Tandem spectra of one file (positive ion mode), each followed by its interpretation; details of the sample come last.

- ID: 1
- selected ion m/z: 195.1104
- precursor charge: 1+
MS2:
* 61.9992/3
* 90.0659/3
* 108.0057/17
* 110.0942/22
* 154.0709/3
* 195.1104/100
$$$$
C8H16N2NaO2+; most likely C8H16N2O2 as [M+Na]+. No structure assigned. Class: Carboxylic acids and derivatives. Eluted at 11.7 min.
Candidates for C8H16N2O2 [M+Na]+, with the chance of each: 1,3-dihydroxy-7a-methyl-2,3a,4,5,6,7-hexahydrobenzimidazole, CC12CCCCC1N(O)CN2O (0.10); something else (0.90)
Peaks: m/z 61.9992 C2HNNa+; m/z 108.0057 C3H3NNaO2+; m/z 110.0942 C5H13NNa+; m/z 195.1104 C8H16N2NaO2+ (precursor)

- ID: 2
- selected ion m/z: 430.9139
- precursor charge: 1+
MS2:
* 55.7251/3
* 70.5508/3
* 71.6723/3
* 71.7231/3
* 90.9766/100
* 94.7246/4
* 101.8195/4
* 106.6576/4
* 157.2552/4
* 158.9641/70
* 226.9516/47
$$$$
Reads as salt cluster ion (C6H6O12Na7+). Eluted at 11.7 min.

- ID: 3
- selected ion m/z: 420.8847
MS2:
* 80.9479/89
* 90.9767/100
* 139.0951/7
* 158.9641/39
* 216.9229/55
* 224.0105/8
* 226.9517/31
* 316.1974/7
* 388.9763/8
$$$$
Likely inorganic or metal-containing ion. Eluted at 11.8 min.

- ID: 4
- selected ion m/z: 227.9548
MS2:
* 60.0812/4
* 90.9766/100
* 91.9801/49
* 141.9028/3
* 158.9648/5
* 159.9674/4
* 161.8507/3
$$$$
Likely inorganic or metal-containing ion. Eluted at 11.8 min.

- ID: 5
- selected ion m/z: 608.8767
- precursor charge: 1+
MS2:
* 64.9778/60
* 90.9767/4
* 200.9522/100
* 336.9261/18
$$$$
Likely inorganic or metal-containing ion. Eluted at 11.9 min.

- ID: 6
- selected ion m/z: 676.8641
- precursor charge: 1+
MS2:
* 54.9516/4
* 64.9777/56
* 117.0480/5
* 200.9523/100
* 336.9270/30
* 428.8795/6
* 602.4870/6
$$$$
Likely inorganic or metal-containing ion. Eluted at 11.9 min.

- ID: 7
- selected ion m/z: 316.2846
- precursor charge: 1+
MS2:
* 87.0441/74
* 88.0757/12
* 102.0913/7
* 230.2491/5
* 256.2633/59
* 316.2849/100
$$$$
C18H38NO3+; most likely C18H37NO3 as [M+H]+. No structure assigned. Eluted at 11.9 min.
Candidates for C18H37NO3 [M+H]+, with the chance of each: 2-[dodecyl(2-hydroxyethyl)amino]ethyl acetate, CCCCCCCCCCCCN(CCO)CCOC(C)=O (0.57); something else (0.43)
Peaks: m/z 87.0441 C4H7O2+; m/z 88.0757 C4H10NO+; m/z 102.0913 C5H12NO+; m/z 256.2633 C16H34NO+; m/z 316.2849 C18H38NO3+ (precursor)

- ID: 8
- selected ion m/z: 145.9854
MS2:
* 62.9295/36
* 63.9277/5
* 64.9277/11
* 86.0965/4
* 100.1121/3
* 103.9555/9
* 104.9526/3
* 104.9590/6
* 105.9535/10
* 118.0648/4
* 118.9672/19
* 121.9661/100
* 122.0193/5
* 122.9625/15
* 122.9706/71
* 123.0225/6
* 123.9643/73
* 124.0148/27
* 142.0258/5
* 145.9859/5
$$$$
Likely inorganic or metal-containing ion. Eluted at 11.9 min.

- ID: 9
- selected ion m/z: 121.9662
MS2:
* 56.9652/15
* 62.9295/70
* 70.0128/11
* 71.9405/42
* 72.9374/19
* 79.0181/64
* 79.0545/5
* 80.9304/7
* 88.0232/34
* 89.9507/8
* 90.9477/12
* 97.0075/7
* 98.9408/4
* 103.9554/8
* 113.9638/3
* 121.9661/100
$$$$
Likely inorganic or metal-containing ion. Eluted at 11.9 min.

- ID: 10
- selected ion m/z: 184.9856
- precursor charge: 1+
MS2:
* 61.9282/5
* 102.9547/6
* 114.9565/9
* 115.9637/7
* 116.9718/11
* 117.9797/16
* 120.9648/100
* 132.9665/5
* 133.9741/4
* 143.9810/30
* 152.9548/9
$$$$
Likely inorganic or metal-containing ion. Eluted at 11.9 min.

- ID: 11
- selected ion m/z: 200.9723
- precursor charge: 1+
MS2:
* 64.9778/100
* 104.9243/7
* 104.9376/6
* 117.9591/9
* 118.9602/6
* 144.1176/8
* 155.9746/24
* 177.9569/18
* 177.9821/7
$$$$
Likely inorganic or metal-containing ion. This scan alone may not settle the call. Eluted at 11.9 min.

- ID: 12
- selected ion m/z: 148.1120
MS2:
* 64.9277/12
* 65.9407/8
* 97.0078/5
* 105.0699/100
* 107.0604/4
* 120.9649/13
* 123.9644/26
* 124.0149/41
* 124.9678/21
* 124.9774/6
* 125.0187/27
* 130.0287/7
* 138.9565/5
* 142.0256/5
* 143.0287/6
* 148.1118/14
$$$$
Composition C10H14N+; not identified further. This scan alone may not settle the call. Eluted at 11.9 min.

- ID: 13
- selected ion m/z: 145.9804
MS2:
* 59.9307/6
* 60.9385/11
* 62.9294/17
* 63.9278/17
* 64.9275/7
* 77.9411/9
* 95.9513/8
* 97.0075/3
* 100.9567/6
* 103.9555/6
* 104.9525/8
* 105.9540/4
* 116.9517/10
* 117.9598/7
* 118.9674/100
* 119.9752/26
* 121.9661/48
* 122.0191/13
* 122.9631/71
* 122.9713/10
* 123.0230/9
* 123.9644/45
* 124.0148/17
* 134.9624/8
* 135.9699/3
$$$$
Likely inorganic or metal-containing ion. Eluted at 11.9 min.

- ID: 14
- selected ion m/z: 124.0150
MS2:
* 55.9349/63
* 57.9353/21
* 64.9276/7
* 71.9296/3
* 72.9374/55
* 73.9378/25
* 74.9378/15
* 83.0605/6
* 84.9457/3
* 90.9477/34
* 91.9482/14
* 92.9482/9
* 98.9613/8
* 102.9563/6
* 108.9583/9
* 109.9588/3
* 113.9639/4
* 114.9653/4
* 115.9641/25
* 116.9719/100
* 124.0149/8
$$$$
Likely inorganic or metal-containing ion. Eluted at 11.9 min.

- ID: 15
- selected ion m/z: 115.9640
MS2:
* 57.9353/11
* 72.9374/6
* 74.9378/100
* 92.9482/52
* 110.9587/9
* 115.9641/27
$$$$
Likely inorganic or metal-containing ion. Eluted at 12.0 min.

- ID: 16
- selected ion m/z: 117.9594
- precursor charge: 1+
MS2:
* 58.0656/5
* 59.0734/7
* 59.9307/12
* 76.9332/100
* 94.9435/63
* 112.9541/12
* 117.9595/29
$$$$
Likely inorganic or metal-containing ion. Eluted at 12.0 min.

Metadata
Mass spectrometer: Q Exactive
Study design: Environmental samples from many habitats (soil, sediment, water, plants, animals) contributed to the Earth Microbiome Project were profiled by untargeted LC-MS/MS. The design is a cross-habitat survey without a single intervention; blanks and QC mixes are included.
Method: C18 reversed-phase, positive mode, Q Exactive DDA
Run type: blank
Data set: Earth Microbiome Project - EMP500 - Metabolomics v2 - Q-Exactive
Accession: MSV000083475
